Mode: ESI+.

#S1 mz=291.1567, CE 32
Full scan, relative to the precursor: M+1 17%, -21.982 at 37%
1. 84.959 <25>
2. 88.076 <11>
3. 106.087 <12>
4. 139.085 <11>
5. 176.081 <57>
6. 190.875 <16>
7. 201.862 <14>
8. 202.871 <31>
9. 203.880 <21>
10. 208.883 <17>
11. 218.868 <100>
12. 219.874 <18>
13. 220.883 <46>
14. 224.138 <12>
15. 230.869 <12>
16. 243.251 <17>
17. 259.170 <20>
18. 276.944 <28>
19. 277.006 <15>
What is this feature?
Reads as inorganic or metal-containing ion. It comes off at 12.6 min.

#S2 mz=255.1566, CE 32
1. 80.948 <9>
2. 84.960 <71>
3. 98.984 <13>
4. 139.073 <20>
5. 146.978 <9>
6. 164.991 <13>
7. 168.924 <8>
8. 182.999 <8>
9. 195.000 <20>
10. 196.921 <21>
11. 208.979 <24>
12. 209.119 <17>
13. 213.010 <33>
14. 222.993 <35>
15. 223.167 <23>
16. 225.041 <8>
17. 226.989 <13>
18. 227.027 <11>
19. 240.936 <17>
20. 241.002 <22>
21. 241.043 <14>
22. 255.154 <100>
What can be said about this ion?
No formula scored well. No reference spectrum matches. The spectrum may be mixed. It comes off at 12.6 min.

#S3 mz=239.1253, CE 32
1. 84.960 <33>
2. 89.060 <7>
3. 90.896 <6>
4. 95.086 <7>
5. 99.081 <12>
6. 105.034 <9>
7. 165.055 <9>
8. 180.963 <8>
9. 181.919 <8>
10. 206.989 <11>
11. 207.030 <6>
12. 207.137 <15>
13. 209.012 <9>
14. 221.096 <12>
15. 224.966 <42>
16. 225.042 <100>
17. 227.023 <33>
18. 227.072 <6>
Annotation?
Reads as siloxane background ion. The spectrum may be mixed. It comes off at 12.6 min.

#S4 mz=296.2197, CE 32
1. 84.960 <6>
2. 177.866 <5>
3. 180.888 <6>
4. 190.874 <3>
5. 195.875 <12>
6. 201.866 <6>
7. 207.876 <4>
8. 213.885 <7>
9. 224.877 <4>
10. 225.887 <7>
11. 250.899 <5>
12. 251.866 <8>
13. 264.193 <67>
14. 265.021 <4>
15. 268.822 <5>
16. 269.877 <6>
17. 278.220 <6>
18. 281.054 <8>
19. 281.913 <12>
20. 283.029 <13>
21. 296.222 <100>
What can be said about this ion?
Reads as inorganic or metal-containing ion. A better scan would help confirm this. The spectrum may be mixed. It comes off at 12.6 min.

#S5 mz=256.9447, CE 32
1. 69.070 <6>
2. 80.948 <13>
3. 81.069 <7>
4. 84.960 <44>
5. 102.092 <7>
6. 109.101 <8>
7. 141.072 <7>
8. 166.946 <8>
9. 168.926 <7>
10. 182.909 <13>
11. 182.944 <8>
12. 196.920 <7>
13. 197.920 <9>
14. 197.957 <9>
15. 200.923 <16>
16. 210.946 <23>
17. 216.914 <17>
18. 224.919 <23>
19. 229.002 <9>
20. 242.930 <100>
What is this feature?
Reads as inorganic or metal-containing ion. The spectrum may be mixed. It comes off at 12.6 min.

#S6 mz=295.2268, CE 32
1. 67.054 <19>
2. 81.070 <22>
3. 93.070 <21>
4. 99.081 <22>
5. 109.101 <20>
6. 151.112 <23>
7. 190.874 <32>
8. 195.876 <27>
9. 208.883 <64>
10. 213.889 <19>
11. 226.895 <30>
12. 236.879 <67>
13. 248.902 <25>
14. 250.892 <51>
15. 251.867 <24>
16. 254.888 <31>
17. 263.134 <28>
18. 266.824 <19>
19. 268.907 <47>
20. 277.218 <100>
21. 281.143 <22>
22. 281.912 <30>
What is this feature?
Small ions: 151.112 C10H15O+, 109.101 C8H13+, 99.081 C6H11O+, 93.070 C7H9+, 81.070 C6H9+, 67.054 C5H7+. No formula scored well. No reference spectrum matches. The spectrum may be mixed. It comes off at 12.6 min.

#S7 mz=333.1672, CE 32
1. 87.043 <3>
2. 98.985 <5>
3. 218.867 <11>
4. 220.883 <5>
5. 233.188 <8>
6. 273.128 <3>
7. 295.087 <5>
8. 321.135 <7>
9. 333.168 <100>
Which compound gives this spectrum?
Ion formula probably C17H26NaO5+. A better scan would help confirm this. The spectrum may be mixed. It comes off at 12.6 min.

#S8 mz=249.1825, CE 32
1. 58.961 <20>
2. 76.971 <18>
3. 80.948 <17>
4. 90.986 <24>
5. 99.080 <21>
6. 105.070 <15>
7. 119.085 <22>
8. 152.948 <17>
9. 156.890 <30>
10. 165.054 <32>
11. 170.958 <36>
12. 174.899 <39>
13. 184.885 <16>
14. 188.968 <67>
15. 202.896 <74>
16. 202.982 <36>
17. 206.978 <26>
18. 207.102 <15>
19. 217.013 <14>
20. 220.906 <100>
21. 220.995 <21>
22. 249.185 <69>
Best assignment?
Reads as inorganic or metal-containing ion. The spectrum may be mixed. It comes off at 12.6 min.

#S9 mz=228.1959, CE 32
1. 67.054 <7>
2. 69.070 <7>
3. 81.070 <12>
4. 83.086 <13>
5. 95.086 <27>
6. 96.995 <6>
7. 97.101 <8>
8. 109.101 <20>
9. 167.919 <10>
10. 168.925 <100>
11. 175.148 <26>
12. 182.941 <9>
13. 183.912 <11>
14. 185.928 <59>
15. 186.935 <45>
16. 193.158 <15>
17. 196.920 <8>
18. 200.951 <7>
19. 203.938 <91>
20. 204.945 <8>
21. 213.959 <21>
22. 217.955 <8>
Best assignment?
Ion formula probably C13H26NO2+. This spectrum alone may not be enough to confirm it. Much of the strong signal is not assigned to this ion. The spectrum may be mixed. It comes off at 12.6 min.

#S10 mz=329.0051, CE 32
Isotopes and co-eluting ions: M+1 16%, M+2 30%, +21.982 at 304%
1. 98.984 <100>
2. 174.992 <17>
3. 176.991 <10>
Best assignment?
Ion formula probably C9H19Cl3O4P+. What was isolated is the M+2 isotope of that ion. It comes off at 12.6 min.

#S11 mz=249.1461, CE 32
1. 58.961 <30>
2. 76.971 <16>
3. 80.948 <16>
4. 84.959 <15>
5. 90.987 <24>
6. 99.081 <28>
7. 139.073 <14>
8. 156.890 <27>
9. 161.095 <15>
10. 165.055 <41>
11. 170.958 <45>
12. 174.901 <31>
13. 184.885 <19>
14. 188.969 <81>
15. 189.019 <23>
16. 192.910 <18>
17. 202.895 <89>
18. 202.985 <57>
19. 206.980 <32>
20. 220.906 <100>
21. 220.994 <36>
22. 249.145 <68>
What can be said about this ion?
Reads as inorganic or metal-containing ion. The spectrum may be mixed. It comes off at 12.6 min.

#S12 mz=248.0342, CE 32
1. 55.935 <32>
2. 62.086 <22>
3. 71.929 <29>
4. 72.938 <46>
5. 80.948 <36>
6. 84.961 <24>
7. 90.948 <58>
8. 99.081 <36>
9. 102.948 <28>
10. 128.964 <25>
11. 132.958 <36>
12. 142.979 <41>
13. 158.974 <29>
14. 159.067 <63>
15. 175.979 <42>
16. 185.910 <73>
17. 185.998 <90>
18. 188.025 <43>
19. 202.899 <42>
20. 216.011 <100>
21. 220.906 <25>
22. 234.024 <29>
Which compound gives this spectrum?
Reads as inorganic or metal-containing ion. It comes off at 12.7 min.

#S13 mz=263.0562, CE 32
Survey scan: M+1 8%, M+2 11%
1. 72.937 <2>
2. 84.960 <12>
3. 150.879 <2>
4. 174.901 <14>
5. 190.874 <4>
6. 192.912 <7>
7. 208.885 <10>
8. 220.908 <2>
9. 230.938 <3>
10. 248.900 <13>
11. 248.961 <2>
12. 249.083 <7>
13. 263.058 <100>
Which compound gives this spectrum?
Reads as inorganic or metal-containing ion. It comes off at 12.7 min.

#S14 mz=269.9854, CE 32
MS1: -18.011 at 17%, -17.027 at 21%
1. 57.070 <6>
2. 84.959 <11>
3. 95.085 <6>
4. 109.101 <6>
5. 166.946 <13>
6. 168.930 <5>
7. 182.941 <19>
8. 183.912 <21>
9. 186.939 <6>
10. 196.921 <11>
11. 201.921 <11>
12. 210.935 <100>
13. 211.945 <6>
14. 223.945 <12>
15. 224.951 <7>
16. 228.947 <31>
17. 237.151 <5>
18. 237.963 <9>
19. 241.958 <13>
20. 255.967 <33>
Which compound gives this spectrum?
Reads as inorganic or metal-containing ion. It comes off at 12.7 min.

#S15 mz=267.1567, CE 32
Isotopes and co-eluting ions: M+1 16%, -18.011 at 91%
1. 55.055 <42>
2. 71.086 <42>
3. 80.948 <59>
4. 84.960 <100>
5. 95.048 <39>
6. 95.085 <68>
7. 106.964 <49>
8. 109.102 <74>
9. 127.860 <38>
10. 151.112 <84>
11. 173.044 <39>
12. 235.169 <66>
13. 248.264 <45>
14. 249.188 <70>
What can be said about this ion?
Ion formula probably C13H24NaO4+. A better scan would help confirm this. It comes off at 12.7 min.

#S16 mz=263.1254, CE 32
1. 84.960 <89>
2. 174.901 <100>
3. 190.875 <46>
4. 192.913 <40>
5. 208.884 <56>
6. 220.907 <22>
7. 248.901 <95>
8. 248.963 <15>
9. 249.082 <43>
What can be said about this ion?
Reads as inorganic or metal-containing ion. The spectrum may be mixed. It comes off at 12.7 min.

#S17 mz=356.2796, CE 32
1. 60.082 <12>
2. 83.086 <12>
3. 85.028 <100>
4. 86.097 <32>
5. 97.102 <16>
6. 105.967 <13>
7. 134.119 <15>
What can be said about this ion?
C20H38NO4+; most likely C20H37NO4 as [M+H]+. No structure assigned. Likely class: Fatty Acyls. The spectrum may be mixed. It comes off at 12.7 min.
Peak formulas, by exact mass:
- 97.102: C7H13+
- 86.097: C5H12N+
- 85.028: C4H5O2+
- 83.086: C6H11+

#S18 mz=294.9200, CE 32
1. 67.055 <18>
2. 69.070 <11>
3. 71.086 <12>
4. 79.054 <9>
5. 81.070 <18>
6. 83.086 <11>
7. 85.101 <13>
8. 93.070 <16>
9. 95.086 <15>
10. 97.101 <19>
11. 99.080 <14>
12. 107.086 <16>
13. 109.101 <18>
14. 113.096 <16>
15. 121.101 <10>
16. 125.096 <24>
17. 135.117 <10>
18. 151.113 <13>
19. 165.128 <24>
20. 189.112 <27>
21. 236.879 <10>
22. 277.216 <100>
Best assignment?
Reads as inorganic or metal-containing ion. A better scan would help confirm this. The spectrum may be mixed. It comes off at 12.7 min.

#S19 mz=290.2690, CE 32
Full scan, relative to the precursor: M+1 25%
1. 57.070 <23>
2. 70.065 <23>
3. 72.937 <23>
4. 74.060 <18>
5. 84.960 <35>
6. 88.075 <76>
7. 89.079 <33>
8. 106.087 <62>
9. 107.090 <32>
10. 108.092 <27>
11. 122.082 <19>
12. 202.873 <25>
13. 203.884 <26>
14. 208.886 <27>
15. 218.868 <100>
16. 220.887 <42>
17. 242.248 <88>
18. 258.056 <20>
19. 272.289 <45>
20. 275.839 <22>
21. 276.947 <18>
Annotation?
Composition C16H36NO3+; not identified further. A better scan would help confirm this. It comes off at 12.7 min.

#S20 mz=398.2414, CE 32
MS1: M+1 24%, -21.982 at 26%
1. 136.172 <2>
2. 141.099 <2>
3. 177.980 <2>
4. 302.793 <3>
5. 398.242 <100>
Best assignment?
Ion formula probably C21H33N3NaO3+. This ion alone may not settle the call. It comes off at 12.7 min.

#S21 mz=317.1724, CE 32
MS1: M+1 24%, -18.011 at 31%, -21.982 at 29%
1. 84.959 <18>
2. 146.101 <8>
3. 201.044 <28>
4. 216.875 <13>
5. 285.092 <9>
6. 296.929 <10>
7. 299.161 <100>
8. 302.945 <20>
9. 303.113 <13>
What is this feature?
Ion formula probably C17H26NaO4+. A better scan would help confirm this. It comes off at 12.7 min.

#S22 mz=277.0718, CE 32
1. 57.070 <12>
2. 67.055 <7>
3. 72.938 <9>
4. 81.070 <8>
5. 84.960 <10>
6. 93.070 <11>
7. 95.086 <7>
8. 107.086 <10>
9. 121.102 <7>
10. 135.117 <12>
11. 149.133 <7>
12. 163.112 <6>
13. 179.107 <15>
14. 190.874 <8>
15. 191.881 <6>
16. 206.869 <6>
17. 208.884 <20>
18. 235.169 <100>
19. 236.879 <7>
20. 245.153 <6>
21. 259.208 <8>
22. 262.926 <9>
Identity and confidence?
Reads as inorganic or metal-containing ion. A better scan would help confirm this. The spectrum may be mixed. It comes off at 12.7 min.

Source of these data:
Organism or sample type: Homo sapiens
Instrument: Thermo Q Exactive HF-X Orbitrap
Preparation in this study: Seminal plasma (50 µL) extracted with methanol containing tryptophan-d5, dried, reconstituted in water-methanol; reversed-phase UPLC HSS T3 C18, Q Exactive HF-X Orbitrap.
Study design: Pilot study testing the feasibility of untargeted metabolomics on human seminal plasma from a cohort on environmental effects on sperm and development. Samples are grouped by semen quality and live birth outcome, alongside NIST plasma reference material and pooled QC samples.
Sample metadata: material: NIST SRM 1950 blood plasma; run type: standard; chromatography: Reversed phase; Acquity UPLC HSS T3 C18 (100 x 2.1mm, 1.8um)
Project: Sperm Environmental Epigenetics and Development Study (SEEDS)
